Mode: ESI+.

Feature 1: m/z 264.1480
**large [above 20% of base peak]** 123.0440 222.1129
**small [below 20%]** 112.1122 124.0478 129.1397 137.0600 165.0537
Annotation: Small ions: 112.1122 C7H14N+. tR 110 s.

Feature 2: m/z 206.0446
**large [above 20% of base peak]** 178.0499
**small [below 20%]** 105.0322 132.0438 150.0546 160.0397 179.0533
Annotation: Neutral losses: CO to 178.0499, CH2O2 to 160.0397, C2H2O3 to 132.0438. Tentatively xanthurenic acid, O=C(O)c1cc(O)c2cccc(O)c2n1 (C10H7NO4, [M+H]+). Likely class: Quinolines and derivatives. Estimated probability 0.66. tR 47 s.
Possible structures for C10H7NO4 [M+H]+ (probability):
  xanthurenic acid, O=C(O)c1cc(O)c2cccc(O)c2n1 (0.66)
  6-hydroxykynurenic acid, O=C(O)c1cc(=O)c2cc(O)ccc2[nH]1 (0.04)
  not listed (0.30)

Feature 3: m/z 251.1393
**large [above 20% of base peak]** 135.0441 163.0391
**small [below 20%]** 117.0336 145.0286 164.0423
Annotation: [M+H]+ of C13H18N2O3, probably Caffeoyl putrescin, NCCCCNC(=O)C=Cc1ccc(O)c(O)c1. Likely class: Cinnamic acids and derivatives. Estimated probability 0.88. tR 45 s.
Possible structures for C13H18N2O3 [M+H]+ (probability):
  Caffeoyl putrescin, NCCCCNC(=O)C=Cc1ccc(O)c(O)c1 (0.88)
  not listed (0.12)

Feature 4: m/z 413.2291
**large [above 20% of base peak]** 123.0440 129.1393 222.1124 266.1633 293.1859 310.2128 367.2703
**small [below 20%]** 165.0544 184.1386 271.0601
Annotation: Small ions: 129.1393 C7H17N2+, 123.0440 C7H7O2+. Ranked ion formulas (unconfirmed): C20H33N2O7+, score 0.08. tR 102 s.

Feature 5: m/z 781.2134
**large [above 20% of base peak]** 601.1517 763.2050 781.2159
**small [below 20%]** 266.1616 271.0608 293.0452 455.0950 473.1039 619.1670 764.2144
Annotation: Neutral losses: H2O to 763.2050, C6H12O6 to 601.1517. Ion C33H42NaO20+, likely [M+Na]+ of C33H42O20; structure open. Estimated probability 0.88. tR 108 s.

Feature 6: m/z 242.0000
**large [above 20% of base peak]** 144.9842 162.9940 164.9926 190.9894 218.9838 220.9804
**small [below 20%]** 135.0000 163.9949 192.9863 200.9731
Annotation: Reads as inorganic or metal-containing ion. A better scan would help confirm this. Estimated probability 0.75. tR 13 s.

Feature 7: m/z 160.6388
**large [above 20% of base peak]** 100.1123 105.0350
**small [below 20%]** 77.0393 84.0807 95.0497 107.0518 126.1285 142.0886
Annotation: No annotation. tR 28 s.

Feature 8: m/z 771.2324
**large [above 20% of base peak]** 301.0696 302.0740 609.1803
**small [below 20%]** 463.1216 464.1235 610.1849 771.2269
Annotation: Neutral losses: C6H10O5 to 609.1803. [M+H]+ of C34H42O20; a weak lead is COc1ccc(-c2cc(=O)c3c(O)cc(OC4OC(COC5OC(C)C(O)C(O)C5O)C(OC5OC(CO)C(O)C(O)C5O)C(O)C4O)cc3o2)cc1O or something close to it. Likely class: Flavonoids. Estimated probability 0.51. tR 165 s.

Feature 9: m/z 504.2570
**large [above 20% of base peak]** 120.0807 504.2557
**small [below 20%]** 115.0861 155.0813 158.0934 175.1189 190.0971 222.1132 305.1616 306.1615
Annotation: Ion C23H34N7O6+, likely [M+H]+ of C23H33N7O6; structure open. Estimated probability 0.89. tR 158 s.
Possible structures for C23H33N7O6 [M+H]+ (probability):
  CC(NC(=O)C1CCC(=O)N1)C(=O)NC(Cc1ccccc1)C(=O)NC(CCCNC(=N)N)C(=O)O (in silico) (0.22)
  not listed (0.78)

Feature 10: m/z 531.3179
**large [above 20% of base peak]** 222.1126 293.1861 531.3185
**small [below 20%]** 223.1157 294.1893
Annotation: [M+H]+ of C28H42N4O6, probably Kukoamine A, O=C(CCc1ccc(O)c(O)c1)NCCCNCCCCNCCCNC(=O)CCc1ccc(O)c(O)c1. Likely class: Phenols. Estimated probability 0.79. tR 96 s.
Possible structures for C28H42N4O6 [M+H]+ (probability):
  Kukoamine A, O=C(CCc1ccc(O)c(O)c1)NCCCNCCCCNCCCNC(=O)CCc1ccc(O)c(O)c1 (0.79)
  Kukoamine B, NCCCN(CCCCNCCCNC(=O)CCc1ccc(O)c(O)c1)C(=O)CCc1ccc(O)c(O)c1 (0.14)
  not listed (0.07)

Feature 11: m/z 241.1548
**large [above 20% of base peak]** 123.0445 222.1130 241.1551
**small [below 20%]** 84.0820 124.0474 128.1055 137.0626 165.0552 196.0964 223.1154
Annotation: Neutral losses: C2H7N to 196.0964. The ion is C12H21N2O3+. A better scan would help confirm this. Estimated probability 0.97. tR 27 s.

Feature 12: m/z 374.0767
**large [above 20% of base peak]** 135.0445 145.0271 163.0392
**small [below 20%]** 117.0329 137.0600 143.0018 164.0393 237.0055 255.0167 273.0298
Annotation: Small ions: 137.0600 C8H9O2+. tR 155 s.

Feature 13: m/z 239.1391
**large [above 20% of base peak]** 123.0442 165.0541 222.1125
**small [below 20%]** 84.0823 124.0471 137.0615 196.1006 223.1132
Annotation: Neutral losses: NH3 to 222.1125. Tentatively N-(3-aminopropyl)-3-(3,4-dihydroxyphenyl)propanimidic acid, NCCCNC(=O)CCc1ccc(O)c(O)c1 (C12H18N2O3, [M+H]+). Likely class: Phenols. Estimated probability 0.69. tR 28 s.
Possible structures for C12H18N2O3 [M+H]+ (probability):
  N-(3-aminopropyl)-3-(3,4-dihydroxyphenyl)propanimidic acid, NCCCNC(=O)CCc1ccc(O)c(O)c1 (0.69)
  not listed (0.31)

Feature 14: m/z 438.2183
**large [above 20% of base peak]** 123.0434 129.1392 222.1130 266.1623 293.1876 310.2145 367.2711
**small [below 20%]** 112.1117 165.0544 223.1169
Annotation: Small ions: 129.1392 C7H17N2+, 112.1117 C7H14N+. tR 105 s.

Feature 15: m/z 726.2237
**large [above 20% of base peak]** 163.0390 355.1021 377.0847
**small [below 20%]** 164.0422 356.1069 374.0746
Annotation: [2M+NH4]+ of C16H18O9, probably Chlorogenic Acid, O=C(C=Cc1ccc(O)c(O)c1)OC1CC(O)(C(=O)O)CC(O)C1O. Another ion of the same compound would help confirm this. Estimated probability 0.71. tR 130 s.

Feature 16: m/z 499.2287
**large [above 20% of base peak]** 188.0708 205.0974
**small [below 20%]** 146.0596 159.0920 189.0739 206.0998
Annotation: Ranked ion formulas (unconfirmed): C24H39N2O5S2+, score 0.10. tR 57 s.

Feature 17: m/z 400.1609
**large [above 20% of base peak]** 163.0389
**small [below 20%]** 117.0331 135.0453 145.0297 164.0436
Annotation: Ion C18H26NO9+, likely [M+NH4]+ of C18H22O9; structure open. Estimated probability 0.81. tR 128 s.
Possible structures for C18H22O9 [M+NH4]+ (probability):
  Ethyl chlorogenate, CCOC(=O)C1(O)CC(O)C(O)C(OC(=O)C=Cc2ccc(O)c(O)c2)C1 (0.11)
  CC1(C)OCC(C(CC(O)C(=O)O)OC(=O)C=Cc2ccc(O)c(O)c2)O1 (0.04)
  Ethyl 4-O-caffeoylquinate, CCOC(=O)C1(O)CC(O)C(OC(=O)C=Cc2ccc(O)c(O)c2)C(O)C1 (0.04)
  not listed (0.81)

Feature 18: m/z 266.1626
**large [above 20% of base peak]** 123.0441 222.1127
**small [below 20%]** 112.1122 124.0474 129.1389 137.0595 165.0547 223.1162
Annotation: Small ions: 129.1389 C7H17N2+, 112.1122 C7H14N+. tR 96 s.

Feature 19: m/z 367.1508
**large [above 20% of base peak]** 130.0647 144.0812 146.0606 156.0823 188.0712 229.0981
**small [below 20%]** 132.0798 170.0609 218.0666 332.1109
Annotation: [M+H]+ of C17H22N2O7, probably 1-beta-D-Glucopyranosyl-L-tryptophan, NC(Cc1cn(C2OC(CO)C(O)C(O)C2O)c2ccccc12)C(=O)O. Likely class: Nucleoside and nucleotide analogues. Estimated probability 0.71. tR 53 s.
Possible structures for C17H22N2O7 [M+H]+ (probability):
  1-beta-D-Glucopyranosyl-L-tryptophan, NC(Cc1cn(C2OC(CO)C(O)C(O)C2O)c2ccccc12)C(=O)O (0.71)
  Tryptophan 2-C-mannoside, NC(Cc1c(C2OC(CO)C(O)C(O)C2O)[nH]c2ccccc12)C(=O)O (0.09)
  not listed (0.20)

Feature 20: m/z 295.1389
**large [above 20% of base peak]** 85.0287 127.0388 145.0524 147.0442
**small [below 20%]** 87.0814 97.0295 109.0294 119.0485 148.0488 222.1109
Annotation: Small ions: 85.0287 C4H5O2+. tR 100 s.

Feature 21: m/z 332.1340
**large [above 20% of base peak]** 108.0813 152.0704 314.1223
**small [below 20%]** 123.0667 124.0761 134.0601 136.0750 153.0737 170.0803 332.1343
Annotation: Neutral losses: H2O to 314.1223, C6H12O6 to 152.0704. [M+H]+ of C14H21NO8; a weak lead is Pyridoxine + O-Hex, Cc1ncc(COC2OC(CO)C(O)C(O)C2O)c(CO)c1O or something close to it. Likely class: Pyridines and derivatives. Estimated probability 0.67. tR 22 s.
Possible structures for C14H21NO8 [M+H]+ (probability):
  Pyridoxine + O-Hex, Cc1ncc(COC2OC(CO)C(O)C(O)C2O)c(CO)c1O (0.24)
  Cc1ncc(COCC2OC(O)C(O)C(O)C2O)c(CO)c1O (0.06)
  Cc1ncc(COC2(CO)OC(CO)C(O)C2O)c(CO)c1O (0.04)
  not listed (0.66)

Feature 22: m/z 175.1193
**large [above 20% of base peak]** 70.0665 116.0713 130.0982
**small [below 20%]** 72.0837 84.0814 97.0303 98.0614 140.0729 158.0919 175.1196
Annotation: Neutral losses: CH3NO to 130.0982. [M+H]+ of C6H14N4O2, probably Arginine, NC(N)=NCCCC(N)C(=O)O. tR 16 s.

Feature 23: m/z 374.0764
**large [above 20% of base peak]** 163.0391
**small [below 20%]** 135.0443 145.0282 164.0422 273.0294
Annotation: Not annotated. tR 125 s.

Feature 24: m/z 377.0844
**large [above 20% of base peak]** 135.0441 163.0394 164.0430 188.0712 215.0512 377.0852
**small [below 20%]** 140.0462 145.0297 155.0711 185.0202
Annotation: [M+Na]+ of C16H18O9; probably Chlorogenic Acid, O=C(C=Cc1ccc(O)c(O)c1)OC1CC(O)(C(=O)O)CC(O)C1O or a near isomer. Estimated probability 0.82. tR 59 s.
Possible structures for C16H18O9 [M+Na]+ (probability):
  Chlorogenic Acid, O=C(C=Cc1ccc(O)c(O)c1)OC1CC(O)(C(=O)O)CC(O)C1O (0.46)
  1-Caffeoylquinic acid, O=C(C=Cc1ccc(O)c(O)c1)OC1(C(=O)O)CC(O)C(O)C(O)C1 (0.08)
  Cryptochlorogenic acid, O=C(C=Cc1ccc(O)c(O)c1)OC1C(O)CC(O)(C(=O)O)CC1O (0.07)
  not listed (0.39)

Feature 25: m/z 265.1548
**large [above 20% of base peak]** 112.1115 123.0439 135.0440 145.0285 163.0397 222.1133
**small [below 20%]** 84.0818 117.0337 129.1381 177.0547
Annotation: Ion C14H21N2O3+, likely [M+H]+ of C14H20N2O3; structure open. Estimated probability 0.80. tR 157 s.
Possible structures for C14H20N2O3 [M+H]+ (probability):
  N-(5-aminopentyl)-3-(3,4-dihydroxyphenyl)prop-2-enamide, NCCCCCNC(=O)C=Cc1ccc(O)c(O)c1 (in silico) (0.15)
  not listed (0.85)

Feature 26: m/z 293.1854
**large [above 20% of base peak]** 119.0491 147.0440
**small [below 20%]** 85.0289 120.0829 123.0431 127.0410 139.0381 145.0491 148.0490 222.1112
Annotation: Tentative composition C16H25N2O3+. Possibly formed in the source. Estimated probability 0.77. tR 98 s.

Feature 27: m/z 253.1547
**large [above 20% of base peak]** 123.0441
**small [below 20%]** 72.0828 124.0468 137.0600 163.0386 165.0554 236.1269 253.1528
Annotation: Tentative composition C13H21N2O3+. The call may need more than this one scan. Estimated probability 0.79. tR 30 s.
Possible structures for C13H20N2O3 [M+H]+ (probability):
  N-(4-aminobutyl)-3-(3,4-dihydroxyphenyl)propanimidic acid, NCCCCNC(=O)CCc1ccc(O)c(O)c1 (0.51)
  not listed (0.49)

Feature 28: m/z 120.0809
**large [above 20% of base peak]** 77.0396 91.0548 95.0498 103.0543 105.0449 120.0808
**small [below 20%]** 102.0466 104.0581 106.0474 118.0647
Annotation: Neutral losses: NH3 to 103.0543. The ion is C8H10N+. Possibly formed in the source. tR 31 s.

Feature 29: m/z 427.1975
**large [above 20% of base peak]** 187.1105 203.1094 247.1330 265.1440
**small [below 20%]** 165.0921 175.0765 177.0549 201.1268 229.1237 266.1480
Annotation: Neutral losses: C6H10O5 to 265.1440, C6H12O6 to 247.1330. Ion C21H31O9+, likely [M+H]+ of C21H30O9; structure open. A better scan would help confirm this. Estimated probability 0.84. tR 118 s.

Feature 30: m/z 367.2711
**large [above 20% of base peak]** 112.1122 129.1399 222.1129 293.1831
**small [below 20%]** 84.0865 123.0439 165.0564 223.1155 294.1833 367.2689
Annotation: Small ions: 123.0439 C7H7O2+, 112.1122 C7H14N+. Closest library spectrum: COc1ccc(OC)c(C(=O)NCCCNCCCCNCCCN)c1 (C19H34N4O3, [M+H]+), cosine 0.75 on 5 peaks; too weak to name it. tR 96 s.

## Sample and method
Source given for the study: food metagenome
Acquired on: maXis
Preparation in this study: Standard ethanol extraction; C18 reversed-phase UHPLC; Bruker maXis Impact Q-TOF, positive polarity LC-MS/MS.
Study design: Global FoodOmics survey of metabolites in many fruits and vegetables, extracted with ethanol. Each run is a different food item, with no experimental treatment groups, plus blanks and a standard mix.
Method: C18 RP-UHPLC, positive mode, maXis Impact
Extract: ethanol
Study: GFOP - Food - Plate12 fruit vegetable
Repository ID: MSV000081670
